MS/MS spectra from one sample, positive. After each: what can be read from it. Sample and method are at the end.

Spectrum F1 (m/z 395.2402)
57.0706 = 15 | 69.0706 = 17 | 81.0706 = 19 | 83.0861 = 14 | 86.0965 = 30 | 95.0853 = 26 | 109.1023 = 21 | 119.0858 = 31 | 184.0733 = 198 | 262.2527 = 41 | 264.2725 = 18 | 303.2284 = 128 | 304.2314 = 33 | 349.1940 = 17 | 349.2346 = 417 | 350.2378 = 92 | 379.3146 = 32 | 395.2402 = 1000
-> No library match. Formula candidates: C20H36NaO6+ 0.14. Losses from the precursor: CH2O2 to 349.2346. Small ions: 119.0858 C9H11+, 95.0853 C7H11+, 86.0965 C5H12N+. Retention 5.3 min.

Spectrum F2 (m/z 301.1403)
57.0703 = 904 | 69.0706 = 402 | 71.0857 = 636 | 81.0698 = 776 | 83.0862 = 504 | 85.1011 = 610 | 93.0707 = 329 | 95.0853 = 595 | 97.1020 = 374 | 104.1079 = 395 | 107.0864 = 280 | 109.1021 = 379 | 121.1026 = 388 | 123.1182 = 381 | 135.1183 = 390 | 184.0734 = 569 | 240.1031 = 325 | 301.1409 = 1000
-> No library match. Formula: undetermined. Small ions: 107.0864 C8H11+, 104.1079 C5H14NO+, 97.1020 C7H13+, 95.0853 C7H11+, 93.0707 C7H9+, 85.1011 C6H13+, 83.0862 C6H11+, 81.0698 C6H9+, 71.0857 C5H11+, 69.0706 C5H9+, 57.0703 C4H9+. Retention 5.3 min.

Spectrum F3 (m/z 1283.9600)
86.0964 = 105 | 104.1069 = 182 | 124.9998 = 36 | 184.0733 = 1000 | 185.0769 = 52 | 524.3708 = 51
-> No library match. Formula: undetermined. Small ions: 104.1069 C5H14NO+, 86.0964 C5H12N+. Retention 5.3 min.

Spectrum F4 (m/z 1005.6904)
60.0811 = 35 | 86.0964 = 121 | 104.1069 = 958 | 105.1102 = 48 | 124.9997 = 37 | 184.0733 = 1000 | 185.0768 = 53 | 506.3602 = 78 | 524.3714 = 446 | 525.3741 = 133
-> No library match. Formula: undetermined. Small ions: 104.1069 C5H14NO+, 86.0964 C5H12N+. Retention 5.3 min.

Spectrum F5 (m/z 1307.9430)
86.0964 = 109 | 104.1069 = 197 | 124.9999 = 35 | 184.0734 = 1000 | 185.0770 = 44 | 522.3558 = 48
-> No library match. Formula: undetermined. Small ions: 104.1069 C5H14NO+, 86.0964 C5H12N+. Retention 5.2 min.

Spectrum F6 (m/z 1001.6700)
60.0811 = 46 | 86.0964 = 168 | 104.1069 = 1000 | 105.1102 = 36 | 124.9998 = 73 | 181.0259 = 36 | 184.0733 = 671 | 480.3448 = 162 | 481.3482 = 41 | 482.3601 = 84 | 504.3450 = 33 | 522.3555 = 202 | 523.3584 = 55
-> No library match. Formula: undetermined. Small ions: 104.1069 C5H14NO+, 86.0964 C5H12N+. Retention 5.2 min.

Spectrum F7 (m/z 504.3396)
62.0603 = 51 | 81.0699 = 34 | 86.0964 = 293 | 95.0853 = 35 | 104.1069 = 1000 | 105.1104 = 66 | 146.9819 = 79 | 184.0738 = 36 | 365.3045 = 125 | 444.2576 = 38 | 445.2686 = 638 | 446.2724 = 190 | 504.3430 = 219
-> Tentatively the lipid LPC O-16:0 (C24H52NO6P, [M+Na]+). Retention 5.2 min.
Fragment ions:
- 504.3430: C24H52NNaO6P+ (precursor)
- 445.2686: C21H43NaO6P+ (loss of C3H9N)
- 146.9819: C2H5NaO4P+
- 104.1069: C5H14NO+
- 86.0964: C5H12N+
- 62.0603: C2H8NO+

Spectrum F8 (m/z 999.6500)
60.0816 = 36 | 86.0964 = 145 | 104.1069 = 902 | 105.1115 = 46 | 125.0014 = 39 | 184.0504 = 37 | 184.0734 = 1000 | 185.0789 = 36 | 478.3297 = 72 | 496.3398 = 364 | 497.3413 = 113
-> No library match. Formula: undetermined. Small ions: 104.1069 C5H14NO+, 86.0964 C5H12N+. Retention 5.1 min.

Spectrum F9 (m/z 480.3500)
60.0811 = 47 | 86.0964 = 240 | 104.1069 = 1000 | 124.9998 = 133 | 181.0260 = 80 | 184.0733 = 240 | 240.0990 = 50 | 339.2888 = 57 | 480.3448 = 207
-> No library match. Formula: undetermined. Small ions: 104.1069 C5H14NO+, 86.0964 C5H12N+. Retention 5.2 min.

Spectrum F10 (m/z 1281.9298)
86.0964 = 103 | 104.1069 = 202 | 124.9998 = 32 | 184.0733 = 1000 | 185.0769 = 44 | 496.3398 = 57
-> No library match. Formula: undetermined. Small ions: 104.1069 C5H14NO+, 86.0964 C5H12N+. Retention 5.1 min.

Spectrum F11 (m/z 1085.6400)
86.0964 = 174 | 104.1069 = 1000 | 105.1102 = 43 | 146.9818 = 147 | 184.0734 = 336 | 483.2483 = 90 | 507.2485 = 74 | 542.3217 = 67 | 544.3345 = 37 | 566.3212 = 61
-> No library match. Formula: undetermined. Small ions: 104.1069 C5H14NO+, 86.0964 C5H12N+. Retention 5.1 min.

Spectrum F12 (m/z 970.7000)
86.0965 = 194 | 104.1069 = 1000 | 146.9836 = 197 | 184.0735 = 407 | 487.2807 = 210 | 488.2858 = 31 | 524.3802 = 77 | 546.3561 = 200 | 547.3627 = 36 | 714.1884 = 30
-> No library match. Formula: undetermined. Small ions: 104.1069 C5H14NO+, 86.0965 C5H12N+. Retention 5.4 min.

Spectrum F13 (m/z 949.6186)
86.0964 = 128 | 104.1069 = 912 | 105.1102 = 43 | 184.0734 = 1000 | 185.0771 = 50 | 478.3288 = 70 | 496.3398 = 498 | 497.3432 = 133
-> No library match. Formula: undetermined. Small ions: 104.1069 C5H14NO+, 86.0964 C5H12N+. Retention 5.1 min.

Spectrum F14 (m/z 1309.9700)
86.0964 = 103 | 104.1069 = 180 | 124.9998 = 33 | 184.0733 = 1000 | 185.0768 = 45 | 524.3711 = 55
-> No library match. Formula: undetermined. Small ions: 104.1069 C5H14NO+, 86.0964 C5H12N+. Retention 5.4 min.

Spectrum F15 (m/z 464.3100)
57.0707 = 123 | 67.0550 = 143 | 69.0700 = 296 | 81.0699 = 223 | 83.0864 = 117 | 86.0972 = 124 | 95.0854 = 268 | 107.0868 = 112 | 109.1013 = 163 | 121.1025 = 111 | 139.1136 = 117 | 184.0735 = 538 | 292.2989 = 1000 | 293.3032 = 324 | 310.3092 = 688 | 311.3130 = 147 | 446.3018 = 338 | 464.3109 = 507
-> Likely the lipid LPE O-18:2 (C23H46NO6P, [M+H]+). Retention 5.2 min.
Fragment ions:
- 464.3109: C23H47NO6P+ (precursor)
- 446.3018: C23H45NO5P+ (loss of H2O)
- 310.3092: C20H40NO+
- 292.2989: C20H38N+
- 184.0735: C5H15NO4P+
- 109.1013: C8H13+
- 95.0854: C7H11+
- 86.0972: C5H12N+
- 83.0864: C6H11+
- 81.0699: C6H9+
- 69.0700: C5H9+
- 67.0550: C5H7+
- 57.0707: C4H9+

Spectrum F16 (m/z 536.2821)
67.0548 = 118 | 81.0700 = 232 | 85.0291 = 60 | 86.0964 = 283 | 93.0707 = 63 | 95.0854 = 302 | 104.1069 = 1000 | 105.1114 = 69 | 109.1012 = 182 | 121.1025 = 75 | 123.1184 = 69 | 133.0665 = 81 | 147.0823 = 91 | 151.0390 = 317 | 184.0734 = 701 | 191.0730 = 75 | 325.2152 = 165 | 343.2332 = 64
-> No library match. Formula: undetermined. Small ions: 109.1012 C8H13+, 104.1069 C5H14NO+, 95.0854 C7H11+, 93.0707 C7H9+, 86.0964 C5H12N+, 85.0291 C4H5O2+, 81.0700 C6H9+, 67.0548 C5H7+. Retention 5.1 min.

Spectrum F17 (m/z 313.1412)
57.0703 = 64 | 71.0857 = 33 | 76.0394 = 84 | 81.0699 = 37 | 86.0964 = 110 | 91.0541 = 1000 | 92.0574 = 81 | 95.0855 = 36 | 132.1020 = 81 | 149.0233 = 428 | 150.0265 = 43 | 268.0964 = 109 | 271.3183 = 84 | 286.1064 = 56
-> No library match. Formula: undetermined. Small ions: 132.1020 C6H14NO2+, 91.0541 C7H7+, 86.0964 C5H12N+, 76.0394 C2H6NO2+, 57.0703 C4H9+. Retention 5.3 min.

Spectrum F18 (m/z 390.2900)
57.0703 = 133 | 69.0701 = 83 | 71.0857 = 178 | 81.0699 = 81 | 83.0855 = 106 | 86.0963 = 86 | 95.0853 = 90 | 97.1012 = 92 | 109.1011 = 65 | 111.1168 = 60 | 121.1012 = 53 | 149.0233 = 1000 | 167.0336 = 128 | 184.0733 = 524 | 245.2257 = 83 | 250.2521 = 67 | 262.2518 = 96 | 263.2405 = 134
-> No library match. Formula: undetermined. Small ions: 121.1012 C9H13+, 111.1168 C8H15+, 109.1011 C8H13+, 97.1012 C7H13+, 95.0853 C7H11+, 86.0963 C5H12N+, 83.0855 C6H11+, 81.0699 C6H9+, 71.0857 C5H11+, 69.0701 C5H9+, 57.0703 C4H9+. Retention 5.3 min.

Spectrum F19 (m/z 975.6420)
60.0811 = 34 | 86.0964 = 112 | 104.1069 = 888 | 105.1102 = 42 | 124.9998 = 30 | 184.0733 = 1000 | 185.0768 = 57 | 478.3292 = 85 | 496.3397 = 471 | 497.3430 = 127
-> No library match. Formula: undetermined. Small ions: 104.1069 C5H14NO+, 86.0964 C5H12N+. Retention 5.1 min.

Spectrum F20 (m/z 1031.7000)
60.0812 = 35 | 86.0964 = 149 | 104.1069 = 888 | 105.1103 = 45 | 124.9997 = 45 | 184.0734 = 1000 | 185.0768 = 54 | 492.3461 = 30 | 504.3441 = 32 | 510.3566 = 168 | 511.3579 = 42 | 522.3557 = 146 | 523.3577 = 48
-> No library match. Formula: undetermined. Small ions: 104.1069 C5H14NO+, 86.0964 C5H12N+. Retention 5.2 min.

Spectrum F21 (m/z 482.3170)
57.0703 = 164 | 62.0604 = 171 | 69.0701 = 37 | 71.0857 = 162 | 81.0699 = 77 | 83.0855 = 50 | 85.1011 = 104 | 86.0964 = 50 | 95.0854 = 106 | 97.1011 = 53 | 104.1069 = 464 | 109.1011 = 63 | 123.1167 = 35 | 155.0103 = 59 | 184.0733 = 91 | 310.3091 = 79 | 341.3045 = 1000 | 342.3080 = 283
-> Best ion formula, uncertain: C23H47NO7P+. The selected precursor is its M+2 isotope peak. Retention 5.3 min.

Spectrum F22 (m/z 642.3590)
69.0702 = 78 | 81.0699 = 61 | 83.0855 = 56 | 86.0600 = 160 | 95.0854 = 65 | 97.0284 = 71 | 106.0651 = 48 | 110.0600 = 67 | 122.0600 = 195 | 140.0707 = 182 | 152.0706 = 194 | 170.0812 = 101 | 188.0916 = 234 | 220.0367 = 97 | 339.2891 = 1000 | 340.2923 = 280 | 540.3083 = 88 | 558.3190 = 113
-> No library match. Formula: undetermined. Small ions: 140.0707 C7H10NO2+, 95.0854 C7H11+, 86.0600 C4H8NO+, 83.0855 C6H11+, 81.0699 C6H9+, 69.0702 C5H9+. Retention 5.1 min.

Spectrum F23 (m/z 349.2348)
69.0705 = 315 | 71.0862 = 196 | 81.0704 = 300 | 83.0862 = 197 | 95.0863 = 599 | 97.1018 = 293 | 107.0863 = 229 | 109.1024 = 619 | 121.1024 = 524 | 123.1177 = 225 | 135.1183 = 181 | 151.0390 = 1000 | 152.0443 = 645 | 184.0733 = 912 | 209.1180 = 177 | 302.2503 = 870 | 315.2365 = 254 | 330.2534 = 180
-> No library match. Formula: undetermined. Small ions: 123.1177 C9H15+, 107.0863 C8H11+, 97.1018 C7H13+, 95.0863 C7H11+, 83.0862 C6H11+, 81.0704 C6H9+, 71.0862 C5H11+, 69.0705 C5H9+. Retention 5.3 min.

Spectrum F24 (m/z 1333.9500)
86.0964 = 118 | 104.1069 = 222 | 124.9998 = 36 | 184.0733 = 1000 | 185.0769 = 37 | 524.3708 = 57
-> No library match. Formula: undetermined. Small ions: 104.1069 C5H14NO+, 86.0964 C5H12N+. Retention 5.3 min.

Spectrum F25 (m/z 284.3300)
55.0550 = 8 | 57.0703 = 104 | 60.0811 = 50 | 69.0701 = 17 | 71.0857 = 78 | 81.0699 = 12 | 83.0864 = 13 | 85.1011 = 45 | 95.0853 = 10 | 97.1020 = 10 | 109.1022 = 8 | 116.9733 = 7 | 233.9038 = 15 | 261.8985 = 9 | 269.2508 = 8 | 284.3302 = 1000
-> Best ion formula, uncertain: C19H42N+. Retention 5.4 min.
Fragment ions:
- 284.3302: C19H42N+ (precursor)
- 97.1020: C7H13+
- 85.1011: C6H13+
- 83.0864: C6H11+
- 71.0857: C5H11+
- 69.0701: C5H9+
- 60.0811: C3H10N+
- 57.0703: C4H9+
- 55.0550: C4H7+

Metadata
Organism: Homo sapiens
Mass spectrometer: Q Exactive
Preparation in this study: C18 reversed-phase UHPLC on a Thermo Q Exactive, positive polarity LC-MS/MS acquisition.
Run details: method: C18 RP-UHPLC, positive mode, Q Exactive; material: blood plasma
Dataset: ONR HumanStudy
